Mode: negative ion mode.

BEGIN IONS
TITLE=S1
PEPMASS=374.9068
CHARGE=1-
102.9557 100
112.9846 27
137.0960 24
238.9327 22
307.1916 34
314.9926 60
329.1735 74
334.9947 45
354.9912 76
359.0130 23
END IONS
Likely salt cluster ion: C5H5O10ClNa5-. The spectrum may be mixed. Elutes at 407 s. Collision energy 40.

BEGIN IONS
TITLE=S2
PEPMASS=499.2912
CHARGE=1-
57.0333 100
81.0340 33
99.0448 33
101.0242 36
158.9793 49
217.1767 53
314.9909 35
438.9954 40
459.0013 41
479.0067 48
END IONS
Best ion formula, uncertain: C26H43O9-. Much of the strong signal is not assigned to this ion. The spectrum may be mixed. Elutes at 409 s. Collision energy 40.

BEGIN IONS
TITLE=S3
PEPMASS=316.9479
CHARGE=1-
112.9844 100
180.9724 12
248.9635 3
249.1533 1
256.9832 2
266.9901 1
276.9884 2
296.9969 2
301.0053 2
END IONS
Likely salt cluster ion: C5HO6F6Na2-. Elutes at 409 s. Collision energy 40.

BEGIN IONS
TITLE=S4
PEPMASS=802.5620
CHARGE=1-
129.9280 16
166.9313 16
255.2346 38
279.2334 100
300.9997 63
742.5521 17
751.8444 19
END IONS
Ion formula C43H81NO10P-; adduct and structure open. A better scan would help confirm this. Elutes at 409 s. Collision energy 40.

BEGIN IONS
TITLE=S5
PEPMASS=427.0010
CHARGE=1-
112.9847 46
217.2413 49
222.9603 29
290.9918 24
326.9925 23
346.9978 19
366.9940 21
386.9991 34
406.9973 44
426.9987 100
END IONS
Likely metal adduct ion. The spectrum may be mixed. Elutes at 409 s. Collision energy 40.

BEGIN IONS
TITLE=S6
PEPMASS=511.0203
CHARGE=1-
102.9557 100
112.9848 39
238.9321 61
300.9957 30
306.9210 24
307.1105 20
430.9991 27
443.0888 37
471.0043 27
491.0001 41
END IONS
Likely inorganic or metal-containing ion. A better scan would help confirm this. The spectrum may be mixed. Elutes at 410 s. Collision energy 40.

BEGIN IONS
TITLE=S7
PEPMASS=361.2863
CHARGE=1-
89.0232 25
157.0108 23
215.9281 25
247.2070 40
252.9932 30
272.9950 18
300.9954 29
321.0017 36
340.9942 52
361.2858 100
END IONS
Not annotated. The spectrum may be mixed. Elutes at 410 s. Collision energy 40.

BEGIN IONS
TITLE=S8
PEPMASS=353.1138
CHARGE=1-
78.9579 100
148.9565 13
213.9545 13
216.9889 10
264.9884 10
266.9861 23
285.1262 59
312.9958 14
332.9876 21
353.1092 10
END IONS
Best ion formula, uncertain: C15H23NaO6P-. This ion alone may not settle the call. The spectrum may be mixed. Elutes at 411 s. Collision energy 40.

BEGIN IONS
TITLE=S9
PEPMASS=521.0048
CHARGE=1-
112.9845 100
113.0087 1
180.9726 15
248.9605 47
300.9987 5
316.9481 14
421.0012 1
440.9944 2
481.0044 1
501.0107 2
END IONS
Likely inorganic or metal-containing ion. The spectrum may be mixed. Elutes at 411 s. Collision energy 40.

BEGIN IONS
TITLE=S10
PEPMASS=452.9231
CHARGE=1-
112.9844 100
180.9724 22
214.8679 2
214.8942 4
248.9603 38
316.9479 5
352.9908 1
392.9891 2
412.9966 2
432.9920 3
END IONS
Likely inorganic or metal-containing ion. Elutes at 411 s. Collision energy 40.

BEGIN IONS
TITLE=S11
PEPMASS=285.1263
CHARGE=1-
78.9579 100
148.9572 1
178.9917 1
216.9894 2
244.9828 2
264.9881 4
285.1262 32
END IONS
C14H22O4P-; most likely C14H23O4P as [M-H]-. No structure assigned. Class: Organic phosphoric acids and derivatives. Elutes at 411 s. Collision energy 40.
Ranked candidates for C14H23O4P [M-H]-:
  (4-octylphenyl) dihydrogen phosphate, CCCCCCCCc1ccc(OP(=O)(O)O)cc1: 9%
  (2,4-ditert-butylphenyl) dihydrogen phosphate, CC(C)(C)c1ccc(OP(=O)(O)O)c(C(C)(C)C)c1: 7%
  something else: 84%
Assigned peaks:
  285.1262: C14H22O4P- (precursor)
  78.9579: O3P-

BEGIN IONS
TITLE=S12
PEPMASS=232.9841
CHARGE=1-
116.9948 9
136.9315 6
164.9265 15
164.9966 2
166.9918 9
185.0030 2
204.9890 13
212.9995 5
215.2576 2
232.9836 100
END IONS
Best ion formula, uncertain: C7F7O-. Elutes at 412 s. Collision energy 40.

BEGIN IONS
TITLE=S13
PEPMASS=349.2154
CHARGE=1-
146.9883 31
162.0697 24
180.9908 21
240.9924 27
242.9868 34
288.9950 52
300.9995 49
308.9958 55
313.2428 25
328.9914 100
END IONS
Best ion formula, uncertain: C18H34ClO4-. This ion alone may not settle the call. Much of the strong signal is not assigned to this ion. The spectrum may be mixed. Elutes at 412 s. Collision energy 40.

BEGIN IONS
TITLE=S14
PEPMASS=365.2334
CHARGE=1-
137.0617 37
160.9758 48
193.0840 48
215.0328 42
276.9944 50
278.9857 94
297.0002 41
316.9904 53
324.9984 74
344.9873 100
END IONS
No confident match or formula. The spectrum may be mixed. Elutes at 412 s. Collision energy 40.

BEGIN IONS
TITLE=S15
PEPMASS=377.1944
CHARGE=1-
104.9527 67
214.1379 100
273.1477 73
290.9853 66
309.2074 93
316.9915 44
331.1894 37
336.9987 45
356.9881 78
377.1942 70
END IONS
Ion formula C19H30NaO6-; adduct and structure open. This ion alone may not settle the call. The spectrum may be mixed. Elutes at 413 s. Collision energy 40.

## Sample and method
Organism: Triticum aestivum
Instrument: Thermo Q Exactive HF-X Orbitrap
Method: negative polarity, C18
Extract: 80% methanol
Strain: Zhengmai 7698
Material: grain
Sample: chromatography: Reversed phase; Thermo Hypersil GOLD C18 (100 x 2.1mm, 1.9um); cultivar: ZM7698
Data set: Comparative untargeted metabolomics analysis the wheat grains in cultivars zhengmai 7698 and zhoumai 22
